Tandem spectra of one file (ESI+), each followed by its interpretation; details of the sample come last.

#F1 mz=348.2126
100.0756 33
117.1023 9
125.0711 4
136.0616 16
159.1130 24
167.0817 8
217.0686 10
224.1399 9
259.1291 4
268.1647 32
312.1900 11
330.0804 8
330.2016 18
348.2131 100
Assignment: Candidate ion formulas, none certain: C15H30N3O6+ (score 0.56, explains 74%). The first would be C15H29N3O6 as [M+H]+. If C15H30N3O6+: assigned ions: 330.2016 C15H28N3O5+, 268.1647 C13H22N3O3+, 259.1291 C11H19N2O5+, 167.0817 C8H11N2O2+, 159.1130 C7H15N2O2+, 125.0711 C6H9N2O+, 117.1023 C5H13N2O+, 100.0756 C5H10NO+. Losses from the precursor: H2O to 330.2016. Retention 0.3 min.

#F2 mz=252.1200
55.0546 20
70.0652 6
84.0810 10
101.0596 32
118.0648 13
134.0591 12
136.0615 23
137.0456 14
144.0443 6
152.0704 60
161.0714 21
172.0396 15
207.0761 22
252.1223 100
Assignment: Likely formula C13H17NO4 ([M+H]+, ion C13H18NO4+). Retention 0.4 min.
Peak formulas, by exact mass: 55.0546 C4H7+ (C9H11NO4 lost); 70.0652 C4H8N+ (C9H10O4 lost); 84.0810 C5H10N+ (C8H8O4 lost); 101.0596 C5H9O2+ (C8H9NO2 lost); 118.0648 C8H8N+ (C5H10O4 lost); 134.0591 C8H8NO+ (C5H10O3 lost); 152.0704 C8H10NO2+ (C5H8O2 lost); 172.0396 C10H6NO2+ (C3H12O2 lost); 252.1223 precursor

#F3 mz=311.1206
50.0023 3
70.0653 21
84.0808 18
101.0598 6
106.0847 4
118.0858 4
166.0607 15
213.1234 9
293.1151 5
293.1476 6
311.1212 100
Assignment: Best ion formula, uncertain: C12H20N2NaO6+. Another ion of the same compound would help confirm this. Retention 0.4 min.
Peak formulas, by exact mass: 50.0023 C3N+; 70.0653 C4H8N+; 84.0808 C5H10N+; 101.0598 C5H9O2+; 118.0858 C5H12NO2+ (C7H8NNaO4 lost); 213.1234 C10H17N2O3+ (C2H3NaO3 lost); 311.1212 precursor

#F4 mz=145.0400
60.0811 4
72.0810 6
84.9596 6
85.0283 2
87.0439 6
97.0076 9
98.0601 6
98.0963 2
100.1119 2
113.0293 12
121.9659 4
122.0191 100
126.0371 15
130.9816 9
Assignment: Unassigned. Retention 0.4 min.

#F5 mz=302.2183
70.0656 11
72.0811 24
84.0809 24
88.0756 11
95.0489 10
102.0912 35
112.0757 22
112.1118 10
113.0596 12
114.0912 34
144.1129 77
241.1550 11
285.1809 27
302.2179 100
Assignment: Likely formula C13H27N5O3 ([M+H]+, ion C13H28N5O3+). Retention 0.5 min.
Peak formulas, by exact mass: 70.0656 C4H8N+; 72.0811 C4H10N+; 84.0809 C5H10N+; 88.0756 C4H10NO+; 95.0489 C6H7O+; 102.0912 C5H12NO+; 112.0757 C6H10NO+ (C7H18N4O2 lost); 112.1118 C7H14N+ (C6H14N4O3 lost); 113.0596 C6H9O2+ (C7H19N5O lost); 114.0912 C6H12NO+ (C7H16N4O2 lost); 144.1129 C6H14N3O+ (C7H14N2O2 lost); 241.1550 C12H21N2O3+ (CH7N3 lost); 302.2179 precursor
Possible structures for C13H27N5O3 [M+H]+ (probability): CC(=O)NC(C(=O)NC(CO)CCCNC(=N)N)C(C)C (in silico) (0.20); something else (0.80)

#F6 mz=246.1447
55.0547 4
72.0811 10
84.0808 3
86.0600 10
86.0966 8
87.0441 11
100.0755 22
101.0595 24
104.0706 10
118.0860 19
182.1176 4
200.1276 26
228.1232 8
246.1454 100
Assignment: The ion is C10H20N3O4+. Retention 0.5 min.
Peak formulas, by exact mass: 55.0547 C4H7+ (C6H13N3O4 lost); 72.0811 C4H10N+ (C6H10N2O4 lost); 84.0808 C5H10N+ (C5H10N2O4 lost); 86.0600 C4H8NO+ (C6H12N2O3 lost); 86.0966 C5H12N+ (C5H8N2O4 lost); 87.0441 C4H7O2+ (C6H13N3O2 lost); 100.0755 C5H10NO+ (C5H10N2O3 lost); 101.0595 C5H9O2+ (C5H11N3O2 lost); 104.0706 C4H10NO2+ (C6H10N2O2 lost); 118.0860 C5H12NO2+ (C5H8N2O2 lost); 246.1454 precursor

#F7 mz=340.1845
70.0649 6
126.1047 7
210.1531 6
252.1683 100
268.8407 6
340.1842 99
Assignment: Best ion formula, uncertain: C14H27N3NaO5+. Another ion of the same compound would help confirm this. Retention 0.5 min.
Peak formulas, by exact mass: 70.0649 C4H8N+; 252.1683 C11H23N3NaO2+ (C3H4O3 lost); 340.1842 precursor

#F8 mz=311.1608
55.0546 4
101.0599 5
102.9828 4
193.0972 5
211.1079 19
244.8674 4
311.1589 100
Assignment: Best ion formula, uncertain: C15H23N2O5+. A better scan would help confirm this. Retention 2.3 min.
Peak formulas, by exact mass: 55.0546 C4H7+; 101.0599 C5H9O2+; 193.0972 C10H13N2O2+ (C5H10O3 lost); 211.1079 C10H15N2O3+ (C5H8O2 lost); 311.1589 precursor

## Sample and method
Source: Rattus
MS platform: Q Exactive
Preparation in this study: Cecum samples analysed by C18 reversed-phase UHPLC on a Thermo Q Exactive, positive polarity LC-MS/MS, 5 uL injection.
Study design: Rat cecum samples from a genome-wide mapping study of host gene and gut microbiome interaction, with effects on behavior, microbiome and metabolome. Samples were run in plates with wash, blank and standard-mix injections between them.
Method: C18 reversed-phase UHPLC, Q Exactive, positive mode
Material: cecum
Study: SEED - Rat Cecum
